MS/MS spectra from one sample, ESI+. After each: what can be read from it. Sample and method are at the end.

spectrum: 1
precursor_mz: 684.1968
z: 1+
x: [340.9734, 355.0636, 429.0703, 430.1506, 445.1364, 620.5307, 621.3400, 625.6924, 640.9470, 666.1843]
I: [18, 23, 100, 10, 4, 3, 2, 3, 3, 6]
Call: Reads as siloxane background ion. This scan alone may not settle the call. RT = 260 s

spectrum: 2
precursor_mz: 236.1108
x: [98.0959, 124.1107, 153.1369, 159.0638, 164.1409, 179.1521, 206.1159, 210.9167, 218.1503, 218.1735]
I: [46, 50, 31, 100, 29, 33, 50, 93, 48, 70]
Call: Fragments with one fitting formula: 124.1107 C8H14N+, 98.0959 C6H12N+. RT = 265 s

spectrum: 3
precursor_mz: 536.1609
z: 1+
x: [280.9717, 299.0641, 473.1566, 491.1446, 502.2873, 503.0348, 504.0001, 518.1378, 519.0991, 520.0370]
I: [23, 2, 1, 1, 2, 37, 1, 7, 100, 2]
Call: Reads as siloxane background ion. This scan alone may not settle the call. RT = 274 s

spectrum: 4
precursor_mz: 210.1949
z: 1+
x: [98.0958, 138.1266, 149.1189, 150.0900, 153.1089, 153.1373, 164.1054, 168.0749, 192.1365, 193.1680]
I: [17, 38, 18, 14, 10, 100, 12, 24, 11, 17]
assignment: ["C6H12N+", "C9H16N+ (loss of C3H8N2)", "C10H15N+•", null, null, "C9H17N2+ (loss of C3H7N)", null, null, null, "C12H21N2+ (loss of NH3)"]
Call: Tentative composition C12H24N3+. RT = 290 s

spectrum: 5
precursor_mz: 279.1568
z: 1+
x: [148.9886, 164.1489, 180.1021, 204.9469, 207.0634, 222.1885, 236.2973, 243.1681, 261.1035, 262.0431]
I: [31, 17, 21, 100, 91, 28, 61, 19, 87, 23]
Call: Tentative composition C16H23O4+. Some main peaks are unassigned, so the spectrum may be mixed. RT = 302 s

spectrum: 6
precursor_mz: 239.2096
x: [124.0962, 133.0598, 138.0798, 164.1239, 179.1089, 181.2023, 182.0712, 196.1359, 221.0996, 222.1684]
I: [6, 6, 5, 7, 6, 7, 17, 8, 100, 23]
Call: The ion is C14H27N2O+. This scan alone may not settle the call. Some main peaks are unassigned, so the spectrum may be mixed. RT = 314 s

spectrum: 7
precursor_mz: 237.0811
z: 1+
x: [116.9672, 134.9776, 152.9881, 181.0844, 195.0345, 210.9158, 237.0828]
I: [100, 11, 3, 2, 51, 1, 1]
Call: Probably not a sample metabolite as such: calcium adduct ion, CaC8H21O3S+. RT = 329 s

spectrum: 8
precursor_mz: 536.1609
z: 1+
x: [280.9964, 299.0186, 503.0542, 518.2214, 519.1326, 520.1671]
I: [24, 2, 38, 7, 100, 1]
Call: Reads as siloxane background ion. This scan alone may not settle the call. RT = 334 s

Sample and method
Species: Mus musculus
Method: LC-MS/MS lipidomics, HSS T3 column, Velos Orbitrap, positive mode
Strain: C57BL/6J
Material: lung
Study: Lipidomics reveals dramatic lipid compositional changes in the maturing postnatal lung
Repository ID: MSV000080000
